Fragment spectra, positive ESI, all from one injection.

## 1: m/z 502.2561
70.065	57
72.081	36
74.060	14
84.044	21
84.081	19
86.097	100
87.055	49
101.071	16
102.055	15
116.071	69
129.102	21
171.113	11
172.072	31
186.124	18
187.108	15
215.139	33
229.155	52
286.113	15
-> Fragments with one fitting formula: 116.071 C5H10NO2+, 102.055 C4H8NO2+, 101.071 C4H9N2O+, 87.055 C3H7N2O+, 86.097 C5H12N+, 84.081 C5H10N+, 84.044 C4H6NO+, 74.060 C3H8NO+, 72.081 C4H10N+, 70.065 C4H8N+. Possible markers: 86.097 (leucine or isoleucine immonium), 84.081 (lysine or pipecolate immonium), 84.044 (glutamate or glutamine fragment). No confident formula. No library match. Retention 62 s.

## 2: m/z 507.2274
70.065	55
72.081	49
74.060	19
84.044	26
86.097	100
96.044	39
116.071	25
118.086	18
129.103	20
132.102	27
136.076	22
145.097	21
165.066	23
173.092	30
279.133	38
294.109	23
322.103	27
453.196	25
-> Precursor loses 3 H2O to 453.196. Fragments with one fitting formula: 118.086 C5H12NO2+, 116.071 C5H10NO2+, 86.097 C5H12N+, 84.044 C4H6NO+, 74.060 C3H8NO+, 72.081 C4H10N+, 70.065 C4H8N+. Possible markers: 86.097 (leucine or isoleucine immonium), 84.044 (glutamate or glutamine fragment), 70.065 (proline immonium). No confident formula. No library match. Retention 63 s.

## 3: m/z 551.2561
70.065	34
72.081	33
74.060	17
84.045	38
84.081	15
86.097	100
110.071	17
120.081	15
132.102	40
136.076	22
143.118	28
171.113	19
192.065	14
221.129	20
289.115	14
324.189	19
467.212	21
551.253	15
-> Fragments with one fitting formula: 86.097 C5H12N+, 84.081 C5H10N+, 84.045 C4H6NO+, 74.060 C3H8NO+, 72.081 C4H10N+, 70.065 C4H8N+. Possible markers: 86.097 (leucine or isoleucine immonium), 84.045 (glutamate or glutamine fragment), 70.065 (proline immonium). No confident formula. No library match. Retention 63 s.

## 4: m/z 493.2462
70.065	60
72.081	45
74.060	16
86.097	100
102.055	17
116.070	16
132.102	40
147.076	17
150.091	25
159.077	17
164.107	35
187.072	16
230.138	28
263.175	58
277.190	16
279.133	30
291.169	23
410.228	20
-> Fragments with one fitting formula: 116.070 C5H10NO2+, 102.055 C4H8NO2+, 86.097 C5H12N+, 74.060 C3H8NO+, 72.081 C4H10N+, 70.065 C4H8N+. Possible markers: 86.097 (leucine or isoleucine immonium), 70.065 (proline immonium). No confident formula. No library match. Retention 63 s.

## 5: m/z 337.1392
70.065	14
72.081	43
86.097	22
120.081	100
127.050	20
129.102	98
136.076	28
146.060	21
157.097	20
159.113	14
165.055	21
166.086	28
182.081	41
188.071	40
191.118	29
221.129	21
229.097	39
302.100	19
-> Ion C16H21N2O6+, likely [M+H]+ of C16H20N2O6; structure open. Class: Carboxylic acids and derivatives. This scan alone may not settle the call. Confidence 0.87. Retention 63 s.
Assigned peaks: m/z 70.065 C4H8N+ | m/z 72.081 C4H10N+ | m/z 86.097 C5H12N+ | m/z 127.050 C5H7N2O2+ | m/z 136.076 C8H10NO+ | m/z 146.060 C9H8NO+ | m/z 157.097 C7H13N2O2+ | m/z 159.113 C7H15N2O2+ | m/z 165.055 C9H9O3+ | m/z 166.086 C9H12NO2+ | m/z 182.081 C9H12NO3+ | m/z 188.071 C11H10NO2+ | m/z 191.118 C11H15N2O+ | m/z 221.129 C12H17N2O2+ | m/z 229.097 C13H13N2O2+ | m/z 302.100 C16H16NO5+ (H2O + NH3 lost)

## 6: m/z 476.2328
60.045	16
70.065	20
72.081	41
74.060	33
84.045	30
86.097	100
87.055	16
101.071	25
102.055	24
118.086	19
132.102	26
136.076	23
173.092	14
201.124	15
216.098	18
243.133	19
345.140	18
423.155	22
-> Ion formula probably C19H34N5O9+. Confidence 0.53. Retention 64 s.
Assigned peaks: m/z 60.045 C2H6NO+ | m/z 70.065 C4H8N+ | m/z 72.081 C4H10N+ | m/z 74.060 C3H8NO+ | m/z 84.045 C4H6NO+ | m/z 86.097 C5H12N+ | m/z 87.055 C3H7N2O+ | m/z 101.071 C4H9N2O+ | m/z 102.055 C4H8NO2+ | m/z 118.086 C5H12NO2+ | m/z 132.102 C6H14NO2+ | m/z 136.076 C8H10NO+ | m/z 173.092 C7H13N2O3+ | m/z 201.124 C9H17N2O3+ | m/z 216.098 C8H14N3O4+ | m/z 243.133 C11H19N2O4+ | m/z 345.140 C13H21N4O7+

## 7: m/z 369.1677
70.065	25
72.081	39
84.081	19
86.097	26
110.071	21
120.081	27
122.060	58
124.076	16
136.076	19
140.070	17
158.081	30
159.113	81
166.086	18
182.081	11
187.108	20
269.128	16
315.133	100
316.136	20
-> Fragments with one fitting formula: 86.097 C5H12N+, 84.081 C5H10N+, 72.081 C4H10N+, 70.065 C4H8N+. Possible markers: 86.097 (leucine or isoleucine immonium), 84.081 (lysine or pipecolate immonium), 70.065 (proline immonium). Tentative formulas, best first: C14H29N2O7S+ (score 0.14, explains 92%); C17H25N2O7+ (score 0.14, explains 97%). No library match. Retention 64 s.

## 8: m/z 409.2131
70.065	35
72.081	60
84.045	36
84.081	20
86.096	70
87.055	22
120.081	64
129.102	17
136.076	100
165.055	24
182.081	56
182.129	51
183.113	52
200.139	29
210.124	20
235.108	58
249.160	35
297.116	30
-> Tentative formulas, best first: C24H29N2O4+ (score 0.54, explains 97%). If right, neutral C24H28N2O4, [M+H]+. Under C24H29N2O4+: peaks explained: 249.160 C14H21N2O2+, 235.108 C12H15N2O3+, 183.113 C9H15N2O2+, 182.081 C9H12NO3+, 165.055 C9H9O3+, 136.076 C8H10NO+, 87.055 C3H7N2O+, 86.096 C5H12N+, 84.081 C5H10N+, 84.045 C4H6NO+, 72.081 C4H10N+, 70.065 C4H8N+. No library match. Retention 65 s.

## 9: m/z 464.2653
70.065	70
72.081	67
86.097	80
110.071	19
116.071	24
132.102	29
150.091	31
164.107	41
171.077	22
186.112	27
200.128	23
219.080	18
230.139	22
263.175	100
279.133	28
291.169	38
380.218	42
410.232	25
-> Precursor loses 3 H2O to 410.232. Fragments with one fitting formula: 116.071 C5H10NO2+, 86.097 C5H12N+, 72.081 C4H10N+, 70.065 C4H8N+. Possible markers: 86.097 (leucine or isoleucine immonium), 70.065 (proline immonium). No confident formula. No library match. Retention 65 s.

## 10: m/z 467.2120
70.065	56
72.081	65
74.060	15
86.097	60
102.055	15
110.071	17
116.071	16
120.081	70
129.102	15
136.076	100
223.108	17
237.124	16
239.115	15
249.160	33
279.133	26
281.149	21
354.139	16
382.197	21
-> Fragments with one fitting formula: 116.071 C5H10NO2+, 102.055 C4H8NO2+, 86.097 C5H12N+, 74.060 C3H8NO+, 72.081 C4H10N+, 70.065 C4H8N+. Possible markers: 86.097 (leucine or isoleucine immonium), 70.065 (proline immonium). No confident formula. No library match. Retention 65 s.

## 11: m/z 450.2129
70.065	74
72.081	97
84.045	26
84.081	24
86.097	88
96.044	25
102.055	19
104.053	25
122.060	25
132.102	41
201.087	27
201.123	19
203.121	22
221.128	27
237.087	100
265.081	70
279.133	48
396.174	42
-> Fragments with one fitting formula: 102.055 C4H8NO2+, 86.097 C5H12N+, 84.081 C5H10N+, 84.045 C4H6NO+, 72.081 C4H10N+, 70.065 C4H8N+. Possible markers: 86.097 (leucine or isoleucine immonium), 84.081 (lysine or pipecolate immonium), 84.045 (glutamate or glutamine fragment). No confident formula. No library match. Retention 66 s.

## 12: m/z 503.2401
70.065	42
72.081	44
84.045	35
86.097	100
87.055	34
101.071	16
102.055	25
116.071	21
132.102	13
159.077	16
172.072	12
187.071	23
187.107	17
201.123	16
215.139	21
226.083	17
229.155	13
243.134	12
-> Fragments with one fitting formula: 116.071 C5H10NO2+, 102.055 C4H8NO2+, 101.071 C4H9N2O+, 87.055 C3H7N2O+, 86.097 C5H12N+, 84.045 C4H6NO+, 72.081 C4H10N+, 70.065 C4H8N+. Possible markers: 86.097 (leucine or isoleucine immonium), 84.045 (glutamate or glutamine fragment), 70.065 (proline immonium). No confident formula. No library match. Retention 66 s.

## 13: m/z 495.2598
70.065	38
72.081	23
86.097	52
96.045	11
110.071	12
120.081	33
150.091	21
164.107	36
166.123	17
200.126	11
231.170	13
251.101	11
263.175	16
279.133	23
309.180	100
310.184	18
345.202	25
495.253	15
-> Fragments with one fitting formula: 86.097 C5H12N+, 72.081 C4H10N+, 70.065 C4H8N+. Possible markers: 86.097 (leucine or isoleucine immonium), 70.065 (proline immonium). No confident formula. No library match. Retention 66 s.

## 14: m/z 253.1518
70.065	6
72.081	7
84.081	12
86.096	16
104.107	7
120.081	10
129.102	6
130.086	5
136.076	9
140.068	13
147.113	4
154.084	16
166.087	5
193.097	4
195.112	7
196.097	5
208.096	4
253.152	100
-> Ion formula probably C11H22N2NaO3+. Confidence 0.53. Retention 68 s.
Assigned peaks: m/z 70.065 C4H8N+ | m/z 72.081 C4H10N+ | m/z 84.081 C5H10N+ | m/z 86.096 C5H12N+ | m/z 104.107 C5H14NO+ | m/z 130.086 C6H12NO2+ | m/z 136.076 C8H10NO+ | m/z 140.068 C5H11NNaO2+ | m/z 147.113 C6H15N2O2+ | m/z 154.084 C6H13NNaO2+ (C5H9NO lost) | m/z 166.087 C9H12NO2+ (C2H10NNaO lost) | m/z 208.096 C9H15NNaO3+ (C2H7N lost) | m/z 253.152 C11H22N2NaO3+ precursor

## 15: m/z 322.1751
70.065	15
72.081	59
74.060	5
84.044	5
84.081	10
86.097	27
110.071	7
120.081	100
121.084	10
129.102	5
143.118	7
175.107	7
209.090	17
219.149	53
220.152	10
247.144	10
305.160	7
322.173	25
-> Ion C14H25N3NaO4+, likely [M+Na]+ of C14H25N3O4; structure open. This ion alone may not settle the call. Confidence 0.85. Retention 68 s.
Assigned peaks: m/z 70.065 C4H8N+ | m/z 72.081 C4H10N+ | m/z 74.060 C3H8NO+ | m/z 84.044 C4H6NO+ | m/z 84.081 C5H10N+ | m/z 86.097 C5H12N+ | m/z 110.071 C5H8N3+ | m/z 143.118 C7H15N2O+ | m/z 175.107 C7H15N2O3+ | m/z 209.090 C8H14N2NaO3+ | m/z 219.149 C13H19N2O+ | m/z 247.144 C14H19N2O2+ (H6NNaO2 lost) | m/z 322.173 C14H25N3NaO4+ precursor

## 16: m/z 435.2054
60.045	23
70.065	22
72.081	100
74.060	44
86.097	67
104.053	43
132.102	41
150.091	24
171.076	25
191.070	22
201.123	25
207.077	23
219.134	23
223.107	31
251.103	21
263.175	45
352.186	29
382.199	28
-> Ion C17H31N4O9+, likely [M+H]+ of C17H30N4O9; structure open. This scan alone may not settle the call. Confidence 0.80. Retention 68 s.
Assigned peaks: m/z 60.045 C2H6NO+ | m/z 70.065 C4H8N+ | m/z 72.081 C4H10N+ | m/z 74.060 C3H8NO+ | m/z 86.097 C5H12N+ | m/z 132.102 C6H14NO2+ | m/z 150.091 C9H12NO+ | m/z 171.076 C7H11N2O3+ | m/z 191.070 C11H11O3+ | m/z 201.123 C9H17N2O3+ | m/z 207.077 C10H11N2O3+ | m/z 219.134 C9H19N2O4+ | m/z 223.107 C11H15N2O3+ | m/z 263.175 C15H23N2O2+

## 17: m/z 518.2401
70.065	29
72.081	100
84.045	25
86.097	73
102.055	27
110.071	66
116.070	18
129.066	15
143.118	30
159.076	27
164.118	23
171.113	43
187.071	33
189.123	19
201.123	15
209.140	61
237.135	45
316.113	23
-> Ion C21H36N5O10+, likely [M+H]+ of C21H35N5O10; structure open. This scan alone may not settle the call. Confidence 0.86. Retention 68 s.
Assigned peaks: m/z 70.065 C4H8N+ | m/z 72.081 C4H10N+ | m/z 84.045 C4H6NO+ | m/z 86.097 C5H12N+ | m/z 102.055 C4H8NO2+ | m/z 110.071 C5H8N3+ | m/z 116.070 C5H10NO2+ | m/z 129.066 C5H9N2O2+ | m/z 143.118 C7H15N2O+ | m/z 159.076 C6H11N2O3+ | m/z 164.118 C9H14N3+ | m/z 171.113 C8H15N2O2+ | m/z 187.071 C7H11N2O4+ | m/z 189.123 C8H17N2O3+ | m/z 201.123 C9H17N2O3+ | m/z 316.113 C12H18N3O7+

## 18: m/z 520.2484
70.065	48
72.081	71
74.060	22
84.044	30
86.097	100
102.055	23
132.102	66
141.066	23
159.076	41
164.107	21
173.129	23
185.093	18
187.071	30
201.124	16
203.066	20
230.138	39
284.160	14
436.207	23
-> Fragments with one fitting formula: 102.055 C4H8NO2+, 86.097 C5H12N+, 84.044 C4H6NO+, 74.060 C3H8NO+, 72.081 C4H10N+, 70.065 C4H8N+. Possible markers: 86.097 (leucine or isoleucine immonium), 84.044 (glutamate or glutamine fragment), 70.065 (proline immonium). No confident formula. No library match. Retention 69 s.

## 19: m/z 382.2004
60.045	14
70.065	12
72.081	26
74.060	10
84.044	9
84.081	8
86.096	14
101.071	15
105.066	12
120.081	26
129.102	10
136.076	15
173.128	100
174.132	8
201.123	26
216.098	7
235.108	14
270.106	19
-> Fragments with one fitting formula: 101.071 C4H9N2O+, 86.096 C5H12N+, 84.081 C5H10N+, 84.044 C4H6NO+, 74.060 C3H8NO+, 72.081 C4H10N+, 70.065 C4H8N+, 60.045 C2H6NO+. No confident formula. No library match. Retention 69 s.

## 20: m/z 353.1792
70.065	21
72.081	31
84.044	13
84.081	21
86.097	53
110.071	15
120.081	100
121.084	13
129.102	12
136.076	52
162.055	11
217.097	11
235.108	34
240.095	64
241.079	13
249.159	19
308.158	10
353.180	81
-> Ion formula probably C14H26N4NaO5+. This ion alone may not settle the call. Confidence 0.67. Retention 70 s.
Assigned peaks: m/z 70.065 C4H8N+ | m/z 72.081 C4H10N+ | m/z 84.044 C4H6NO+ | m/z 84.081 C5H10N+ | m/z 86.097 C5H12N+ | m/z 110.071 C5H8N3+ | m/z 136.076 C8H10NO+ | m/z 162.055 C9H8NO2+ | m/z 217.097 C12H13N2O2+ | m/z 235.108 C12H15N2O3+ | m/z 240.095 C8H15N3NaO4+ | m/z 241.079 C8H14N2NaO5+ | m/z 308.158 C13H23N3NaO4+ (CH3NO lost) | m/z 353.180 C14H26N4NaO5+ precursor

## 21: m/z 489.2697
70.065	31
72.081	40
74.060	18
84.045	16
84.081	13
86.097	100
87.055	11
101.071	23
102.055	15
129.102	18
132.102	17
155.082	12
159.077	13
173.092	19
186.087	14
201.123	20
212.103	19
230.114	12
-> Ion formula probably C20H37N6O8+. This scan alone may not settle the call. Confidence 0.70. Retention 70 s.
Assigned peaks: m/z 70.065 C4H8N+ | m/z 72.081 C4H10N+ | m/z 74.060 C3H8NO+ | m/z 84.045 C4H6NO+ | m/z 84.081 C5H10N+ | m/z 86.097 C5H12N+ | m/z 87.055 C3H7N2O+ | m/z 101.071 C4H9N2O+ | m/z 102.055 C4H8NO2+ | m/z 132.102 C6H14NO2+ | m/z 155.082 C7H11N2O2+ | m/z 159.077 C6H11N2O3+ | m/z 173.092 C7H13N2O3+ | m/z 186.087 C7H12N3O3+ | m/z 201.123 C9H17N2O3+ | m/z 212.103 C9H14N3O3+ | m/z 230.114 C9H16N3O4+

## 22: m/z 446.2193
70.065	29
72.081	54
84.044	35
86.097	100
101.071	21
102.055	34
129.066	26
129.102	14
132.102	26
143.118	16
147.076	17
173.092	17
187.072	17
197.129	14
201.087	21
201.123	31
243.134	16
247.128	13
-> Fragments with one fitting formula: 102.055 C4H8NO2+, 101.071 C4H9N2O+, 86.097 C5H12N+, 84.044 C4H6NO+, 72.081 C4H10N+, 70.065 C4H8N+. Possible markers: 86.097 (leucine or isoleucine immonium), 84.044 (glutamate or glutamine fragment), 70.065 (proline immonium). No confident formula. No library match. Retention 71 s.

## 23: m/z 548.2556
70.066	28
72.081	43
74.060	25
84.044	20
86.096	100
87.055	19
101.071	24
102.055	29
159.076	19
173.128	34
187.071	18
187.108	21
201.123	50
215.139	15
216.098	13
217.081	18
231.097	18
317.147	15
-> Ion C22H38N5O11+, likely [M+H]+ of C22H37N5O11; structure open. Class: Polypeptides. This scan alone may not settle the call. Confidence 0.91. Retention 71 s.
Assigned peaks: m/z 70.066 C4H8N+ | m/z 72.081 C4H10N+ | m/z 74.060 C3H8NO+ | m/z 84.044 C4H6NO+ | m/z 86.096 C5H12N+ | m/z 87.055 C3H7N2O+ | m/z 101.071 C4H9N2O+ | m/z 102.055 C4H8NO2+ | m/z 159.076 C6H11N2O3+ | m/z 173.128 C8H17N2O2+ | m/z 187.071 C7H11N2O4+ | m/z 187.108 C8H15N2O3+ | m/z 201.123 C9H17N2O3+ | m/z 215.139 C10H19N2O3+ | m/z 216.098 C8H14N3O4+ | m/z 217.081 C8H13N2O5+ | m/z 231.097 C9H15N2O5+

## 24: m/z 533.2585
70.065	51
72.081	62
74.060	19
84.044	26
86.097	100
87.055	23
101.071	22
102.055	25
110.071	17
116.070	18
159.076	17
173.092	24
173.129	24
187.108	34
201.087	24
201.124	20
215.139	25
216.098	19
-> [2M+H]+ of C13H18N2O4; a weak lead is H-Thr-Phe-OH, CC(O)C(N)C(=O)NC(Cc1ccccc1)C(=O)O or something close to it. This ion alone may not settle the call. Confidence 0.51. Retention 71 s.
Assigned peaks: m/z 70.065 C4H8N+ | m/z 72.081 C4H10N+ | m/z 74.060 C3H8NO+ | m/z 84.044 C4H6NO+ | m/z 86.097 C5H12N+ | m/z 87.055 C3H7N2O+ | m/z 101.071 C4H9N2O+ | m/z 102.055 C4H8NO2+ | m/z 110.071 C5H8N3+ | m/z 116.070 C5H10NO2+ | m/z 159.076 C6H11N2O3+ | m/z 173.092 C7H13N2O3+ | m/z 173.129 C8H17N2O2+ | m/z 187.108 C8H15N2O3+ | m/z 201.087 C8H13N2O4+ | m/z 201.124 C9H17N2O3+ | m/z 215.139 C10H19N2O3+ | m/z 216.098 C8H14N3O4+

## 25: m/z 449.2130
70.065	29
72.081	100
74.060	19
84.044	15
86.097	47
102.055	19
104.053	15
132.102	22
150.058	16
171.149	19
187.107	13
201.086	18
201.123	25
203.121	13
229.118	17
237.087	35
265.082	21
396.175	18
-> Fragments with one fitting formula: 102.055 C4H8NO2+, 86.097 C5H12N+, 84.044 C4H6NO+, 74.060 C3H8NO+, 72.081 C4H10N+, 70.065 C4H8N+. Possible markers: 86.097 (leucine or isoleucine immonium), 84.044 (glutamate or glutamine fragment), 70.065 (proline immonium). No confident formula. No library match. Retention 72 s.

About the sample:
Species: Mus musculus
MS platform: Q Exactive
Method: C18 UHPLC, Q Exactive, positive mode
Material: feces
Strain: C57BL/6N
Data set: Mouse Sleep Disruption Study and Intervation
Tags: Sleep Disruption
Repository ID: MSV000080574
